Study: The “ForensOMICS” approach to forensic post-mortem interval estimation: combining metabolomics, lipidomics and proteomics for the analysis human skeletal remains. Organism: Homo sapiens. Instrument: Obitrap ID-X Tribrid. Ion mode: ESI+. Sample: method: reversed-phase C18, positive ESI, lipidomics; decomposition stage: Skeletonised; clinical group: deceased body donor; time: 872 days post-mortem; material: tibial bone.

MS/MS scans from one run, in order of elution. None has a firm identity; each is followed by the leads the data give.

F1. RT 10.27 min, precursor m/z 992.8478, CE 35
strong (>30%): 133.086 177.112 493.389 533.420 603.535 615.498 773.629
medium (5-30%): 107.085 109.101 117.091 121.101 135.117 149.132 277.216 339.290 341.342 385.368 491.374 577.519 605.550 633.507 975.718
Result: Small ions: 149.132 C11H17+, 117.091 C6H13O2+, 109.101 C8H13+, 107.085 C8H11+. The spectrum may be mixed.

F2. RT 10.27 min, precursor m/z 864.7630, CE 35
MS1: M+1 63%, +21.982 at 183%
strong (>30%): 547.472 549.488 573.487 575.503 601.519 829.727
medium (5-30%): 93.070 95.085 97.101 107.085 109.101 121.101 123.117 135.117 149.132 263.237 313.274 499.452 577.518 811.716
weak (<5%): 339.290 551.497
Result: Composition C53H102NO7+; not identified further. Likely class: Glycerolipids. (p = 0.96).
Peak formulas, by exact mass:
829.727 C53H97O6+
811.716 C53H95O5+
577.518 C37H69O4+
575.503 C37H67O4+
549.488 C35H65O4+
547.472 C35H63O4+
339.290 C21H39O3+
313.274 C19H37O3+
263.237 C18H31O+
149.132 C11H17+
123.117 C9H15+
109.101 C8H13+
107.085 C8H11+
97.101 C7H13+
95.085 C7H11+
93.070 C7H9+

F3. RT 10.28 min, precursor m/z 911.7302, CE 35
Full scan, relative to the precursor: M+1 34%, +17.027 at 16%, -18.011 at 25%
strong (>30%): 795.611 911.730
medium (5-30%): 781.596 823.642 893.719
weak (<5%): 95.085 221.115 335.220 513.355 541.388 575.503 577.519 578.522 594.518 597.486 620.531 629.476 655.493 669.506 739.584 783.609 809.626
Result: Ion formula probably C55H100NaO8+.
Peak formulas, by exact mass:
911.730 precursor
893.719 C55H98NaO7+
823.642 C50H88NaO7+
809.626 C49H86NaO7+
795.611 C48H84NaO7+
783.609 C47H84NaO7+
781.596 C47H82NaO7+
739.584 C45H80NaO6+
669.506 C40H70NaO6+
577.519 C37H69O4+
575.503 C37H67O4+
541.388 C32H54NaO5+
513.355 C30H50NaO5+
221.115 C11H18NaO3+
95.085 C7H11+

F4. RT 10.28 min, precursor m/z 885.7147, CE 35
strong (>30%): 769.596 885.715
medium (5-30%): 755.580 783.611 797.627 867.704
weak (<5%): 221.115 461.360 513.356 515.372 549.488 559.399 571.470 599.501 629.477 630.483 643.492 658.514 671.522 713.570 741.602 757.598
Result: Ion formula probably C53H98NaO8+.
Peak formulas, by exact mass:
885.715 precursor
867.704 C53H96NaO7+
797.627 C48H86NaO7+
783.611 C47H84NaO7+
769.596 C46H82NaO7+
755.580 C45H80NaO7+
741.602 C45H82NaO6+
713.570 C43H78NaO6+
671.522 C40H72NaO6+
643.492 C38H68NaO6+
629.477 C37H66NaO6+
549.488 C35H65O4+
515.372 C30H52NaO5+
513.356 C30H50NaO5+
221.115 C11H18NaO3+

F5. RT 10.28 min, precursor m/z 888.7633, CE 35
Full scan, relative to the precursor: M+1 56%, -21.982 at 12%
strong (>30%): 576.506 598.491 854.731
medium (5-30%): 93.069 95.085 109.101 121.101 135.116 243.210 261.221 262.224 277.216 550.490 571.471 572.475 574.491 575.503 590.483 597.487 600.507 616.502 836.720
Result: Ion formula probably C55H102NO7+.
Peak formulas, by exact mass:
854.731 C55H98O6+•
836.720 C55H96O5+•
575.503 C37H67O4+
571.471 C37H63O4+
277.216 C18H29O2+
261.221 C18H29O+
243.210 C18H27+
109.101 C8H13+
95.085 C7H11+
93.069 C7H9+

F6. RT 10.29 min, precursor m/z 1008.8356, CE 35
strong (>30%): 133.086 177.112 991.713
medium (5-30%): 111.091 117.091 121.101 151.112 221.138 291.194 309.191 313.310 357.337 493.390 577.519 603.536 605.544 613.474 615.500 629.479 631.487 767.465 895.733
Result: Small ions: 151.112 C10H15O+, 117.091 C6H13O2+, 111.091 C6H11N2+.

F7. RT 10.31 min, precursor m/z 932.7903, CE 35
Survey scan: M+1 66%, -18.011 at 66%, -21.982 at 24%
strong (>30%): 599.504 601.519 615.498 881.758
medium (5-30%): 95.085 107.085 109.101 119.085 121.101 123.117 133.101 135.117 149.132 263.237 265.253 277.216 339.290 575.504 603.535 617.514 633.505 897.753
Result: C57H106NO8+; most likely C57H102O8 as [M+NH4]+. No structure assigned. Likely class: Glycerolipids. (p = 0.95).
Peak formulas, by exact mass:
897.753 C57H101O7+
633.505 C39H69O6+
617.514 C39H69O5+
615.498 C39H67O5+
603.535 C39H71O4+
601.519 C39H69O4+
599.504 C39H67O4+
575.504 C37H67O4+
339.290 C21H39O3+
277.216 C18H29O2+
265.253 C18H33O+
263.237 C18H31O+
149.132 C11H17+
123.117 C9H15+
119.085 C9H11+
109.101 C8H13+
107.085 C8H11+
95.085 C7H11+

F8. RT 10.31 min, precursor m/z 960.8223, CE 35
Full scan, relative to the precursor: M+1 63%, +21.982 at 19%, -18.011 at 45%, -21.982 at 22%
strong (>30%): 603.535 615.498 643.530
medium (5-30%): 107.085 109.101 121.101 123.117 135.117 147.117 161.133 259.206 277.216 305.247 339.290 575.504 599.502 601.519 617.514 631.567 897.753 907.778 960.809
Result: Ion formula probably C59H110NO8+.
Peak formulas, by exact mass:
897.753 C57H101O7+
643.530 C41H71O5+
631.567 C41H75O4+
617.514 C39H69O5+
615.498 C39H67O5+
603.535 C39H71O4+
601.519 C39H69O4+
599.502 C39H67O4+
575.504 C37H67O4+
339.290 C21H39O3+
305.247 C20H33O2+
277.216 C18H29O2+
259.206 C18H27O+
161.133 C12H17+
147.117 C11H15+
123.117 C9H15+
109.101 C8H13+
107.085 C8H11+

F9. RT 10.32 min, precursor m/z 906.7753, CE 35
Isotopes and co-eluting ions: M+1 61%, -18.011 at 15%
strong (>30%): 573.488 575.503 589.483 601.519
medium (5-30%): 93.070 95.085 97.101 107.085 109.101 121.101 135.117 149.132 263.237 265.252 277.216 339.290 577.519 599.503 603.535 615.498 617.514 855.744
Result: Ion formula probably C55H104NO8+.
Peak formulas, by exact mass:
617.514 C39H69O5+
603.535 C39H71O4+
601.519 C39H69O4+
589.483 C37H65O5+
577.519 C37H69O4+
575.503 C37H67O4+
573.488 C37H65O4+
339.290 C21H39O3+
277.216 C18H29O2+
265.252 C18H33O+
263.237 C18H31O+
149.132 C11H17+
109.101 C8H13+
107.085 C8H11+
97.101 C7H13+
95.085 C7H11+
93.070 C7H9+

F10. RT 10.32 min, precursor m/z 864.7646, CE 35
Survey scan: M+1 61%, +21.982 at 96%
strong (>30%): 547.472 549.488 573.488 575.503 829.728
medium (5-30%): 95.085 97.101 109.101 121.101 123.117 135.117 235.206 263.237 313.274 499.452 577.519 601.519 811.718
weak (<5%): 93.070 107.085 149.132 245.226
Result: Composition C53H102NO7+; not identified further. Likely class: Glycerolipids. (p = 0.96).
Peak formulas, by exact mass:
829.728 C53H97O6+
811.718 C53H95O5+
577.519 C37H69O4+
575.503 C37H67O4+
549.488 C35H65O4+
547.472 C35H63O4+
313.274 C19H37O3+
263.237 C18H31O+
235.206 C16H27O+
123.117 C9H15+
109.101 C8H13+
107.085 C8H11+
97.101 C7H13+
95.085 C7H11+
93.070 C7H9+

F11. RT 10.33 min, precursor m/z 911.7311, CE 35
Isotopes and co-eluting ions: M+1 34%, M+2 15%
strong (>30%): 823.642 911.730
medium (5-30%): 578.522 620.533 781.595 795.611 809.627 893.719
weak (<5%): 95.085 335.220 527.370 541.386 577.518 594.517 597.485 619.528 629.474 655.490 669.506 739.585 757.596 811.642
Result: Ion formula probably C55H100NaO8+.
Peak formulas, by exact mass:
911.730 precursor
893.719 C55H98NaO7+
823.642 C50H88NaO7+
811.642 C49H88NaO7+
809.627 C49H86NaO7+
795.611 C48H84NaO7+
781.595 C47H82NaO7+
739.585 C45H80NaO6+
669.506 C40H70NaO6+
655.490 C39H68NaO6+
541.386 C32H54NaO5+
527.370 C31H52NaO5+
95.085 C7H11+

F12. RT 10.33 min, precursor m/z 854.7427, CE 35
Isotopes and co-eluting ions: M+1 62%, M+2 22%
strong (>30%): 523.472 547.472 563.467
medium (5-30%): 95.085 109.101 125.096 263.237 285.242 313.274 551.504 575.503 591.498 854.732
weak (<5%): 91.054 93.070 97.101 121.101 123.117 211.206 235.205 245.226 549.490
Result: Small ions: 125.096 C8H13O+, 109.101 C8H13+, 95.085 C7H11+.

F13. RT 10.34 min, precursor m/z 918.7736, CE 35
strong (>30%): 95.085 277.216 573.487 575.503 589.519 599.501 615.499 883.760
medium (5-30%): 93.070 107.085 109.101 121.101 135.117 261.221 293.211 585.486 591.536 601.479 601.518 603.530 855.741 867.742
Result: Ion formula probably C56H104NO8+. Likely class: Glycerolipids. A better scan would help confirm this. (p = 0.78) The spectrum may be mixed.
Peak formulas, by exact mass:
883.760 C56H101NO6+•
855.741 C55H99O6+
615.499 C39H67O5+
601.518 C39H69O4+
601.479 C38H65O5+
599.501 C39H67O4+
591.536 C38H71O4+
589.519 C38H69O4+
585.486 C38H65O4+
575.503 C37H67O4+
573.487 C37H65O4+
293.211 C18H29O3+
277.216 C18H29O2+
261.221 C18H29O+
109.101 C8H13+
107.085 C8H11+
95.085 C7H11+
93.070 C7H9+

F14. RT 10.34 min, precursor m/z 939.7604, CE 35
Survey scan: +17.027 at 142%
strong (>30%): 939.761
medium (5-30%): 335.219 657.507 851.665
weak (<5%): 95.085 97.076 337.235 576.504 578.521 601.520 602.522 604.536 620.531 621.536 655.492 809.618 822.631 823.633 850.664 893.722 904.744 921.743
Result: Ion formula probably C57H104NaO8+. Another ion of the same compound would help confirm this. (p = 0.80).
Peak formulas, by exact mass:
939.761 precursor
893.722 C55H98NaO7+
655.492 C39H68NaO6+
601.520 C39H69O4+
335.219 C18H32NaO4+
95.085 C7H11+

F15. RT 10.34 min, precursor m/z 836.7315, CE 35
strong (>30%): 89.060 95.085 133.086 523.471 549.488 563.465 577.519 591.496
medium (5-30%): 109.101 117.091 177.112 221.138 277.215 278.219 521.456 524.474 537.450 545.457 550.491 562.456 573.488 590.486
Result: Ion formula probably C51H98NO7+. The spectrum may be mixed.
Peak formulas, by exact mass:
591.496 C37H67O5+
577.519 C37H69O4+
563.465 C35H63O5+
562.456 C35H62O5+•
549.488 C35H65O4+
537.450 C33H61O5+
523.471 C33H63O4+
521.456 C33H61O4+
277.215 C18H29O2+
117.091 C6H13O2+
109.101 C8H13+
95.085 C7H11+

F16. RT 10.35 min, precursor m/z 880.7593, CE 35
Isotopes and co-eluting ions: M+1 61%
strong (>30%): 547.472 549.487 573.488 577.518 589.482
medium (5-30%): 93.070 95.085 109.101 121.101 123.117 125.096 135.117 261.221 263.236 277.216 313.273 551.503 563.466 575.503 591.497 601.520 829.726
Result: C53H102NO8+; most likely C53H98O8 as [M+NH4]+. No structure assigned. Likely class: Glycerolipids. (p = 0.92).
Peak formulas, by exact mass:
591.497 C37H67O5+
577.518 C37H69O4+
575.503 C37H67O4+
563.466 C35H63O5+
551.503 C35H67O4+
549.487 C35H65O4+
547.472 C35H63O4+
313.273 C19H37O3+
277.216 C18H29O2+
263.236 C18H31O+
261.221 C18H29O+
125.096 C8H13O+
123.117 C9H15+
109.101 C8H13+
95.085 C7H11+
93.070 C7H9+

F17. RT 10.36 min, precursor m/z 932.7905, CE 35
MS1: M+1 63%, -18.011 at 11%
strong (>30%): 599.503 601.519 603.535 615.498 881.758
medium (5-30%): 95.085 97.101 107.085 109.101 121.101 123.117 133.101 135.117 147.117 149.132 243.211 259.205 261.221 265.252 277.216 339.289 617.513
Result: C57H106NO8+; most likely C57H102O8 as [M+NH4]+. No structure assigned. Likely class: Glycerolipids. (p = 0.97).
Peak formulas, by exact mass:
617.513 C39H69O5+
615.498 C39H67O5+
603.535 C39H71O4+
601.519 C39H69O4+
599.503 C39H67O4+
339.289 C21H39O3+
277.216 C18H29O2+
265.252 C18H33O+
261.221 C18H29O+
259.205 C18H27O+
243.211 C18H27+
149.132 C11H17+
147.117 C11H15+
123.117 C9H15+
109.101 C8H13+
107.085 C8H11+
97.101 C7H13+
95.085 C7H11+

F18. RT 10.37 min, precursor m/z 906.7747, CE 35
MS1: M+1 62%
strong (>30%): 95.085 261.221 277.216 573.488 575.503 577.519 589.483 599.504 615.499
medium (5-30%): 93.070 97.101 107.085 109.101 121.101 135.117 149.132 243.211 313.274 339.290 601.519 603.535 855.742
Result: Ion formula probably C55H104NO8+.
Peak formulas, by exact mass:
603.535 C39H71O4+
601.519 C39H69O4+
589.483 C37H65O5+
577.519 C37H69O4+
575.503 C37H67O4+
573.488 C37H65O4+
339.290 C21H39O3+
313.274 C19H37O3+
277.216 C18H29O2+
261.221 C18H29O+
243.211 C18H27+
149.132 C11H17+
109.101 C8H13+
107.085 C8H11+
97.101 C7H13+
95.085 C7H11+
93.070 C7H9+

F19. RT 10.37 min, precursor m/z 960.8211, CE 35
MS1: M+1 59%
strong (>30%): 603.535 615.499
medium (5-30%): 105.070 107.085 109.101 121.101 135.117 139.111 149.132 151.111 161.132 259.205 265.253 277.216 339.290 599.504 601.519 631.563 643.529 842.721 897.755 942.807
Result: Ion formula probably C59H110NO8+.
Peak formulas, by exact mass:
942.807 C59H108NO7+
897.755 C57H101O7+
842.721 C53H96NO6+
643.529 C41H71O5+
631.563 C41H75O4+
615.499 C39H67O5+
603.535 C39H71O4+
601.519 C39H69O4+
599.504 C39H67O4+
339.290 C21H39O3+
277.216 C18H29O2+
265.253 C18H33O+
259.205 C18H27O+
161.132 C12H17+
151.111 C10H15O+
149.132 C11H17+
139.111 C9H15O+
109.101 C8H13+
107.085 C8H11+
105.070 C8H9+

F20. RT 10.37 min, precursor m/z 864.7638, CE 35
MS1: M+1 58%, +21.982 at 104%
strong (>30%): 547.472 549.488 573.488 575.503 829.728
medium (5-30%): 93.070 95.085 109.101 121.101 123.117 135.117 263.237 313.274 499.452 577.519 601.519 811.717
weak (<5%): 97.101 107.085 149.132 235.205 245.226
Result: Composition C53H102NO7+; not identified further. Likely class: Glycerolipids. (p = 0.96).
Peak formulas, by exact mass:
829.728 C53H97O6+
811.717 C53H95O5+
577.519 C37H69O4+
575.503 C37H67O4+
549.488 C35H65O4+
547.472 C35H63O4+
313.274 C19H37O3+
263.237 C18H31O+
245.226 C18H29+
123.117 C9H15+
109.101 C8H13+
107.085 C8H11+
97.101 C7H13+
95.085 C7H11+
93.070 C7H9+

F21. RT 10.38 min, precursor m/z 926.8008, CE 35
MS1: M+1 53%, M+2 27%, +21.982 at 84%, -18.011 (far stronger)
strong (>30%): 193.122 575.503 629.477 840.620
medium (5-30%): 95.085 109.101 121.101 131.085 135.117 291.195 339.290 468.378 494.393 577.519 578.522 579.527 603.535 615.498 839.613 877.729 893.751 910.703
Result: Small ions: 131.085 C10H11+, 109.101 C8H13+, 95.085 C7H11+.

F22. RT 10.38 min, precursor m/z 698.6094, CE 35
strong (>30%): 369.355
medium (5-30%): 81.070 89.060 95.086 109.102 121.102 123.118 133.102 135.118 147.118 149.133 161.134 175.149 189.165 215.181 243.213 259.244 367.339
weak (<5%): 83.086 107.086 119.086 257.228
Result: Small ions: 95.086 C7H11+, 89.060 C4H9O2+, 81.070 C6H9+.
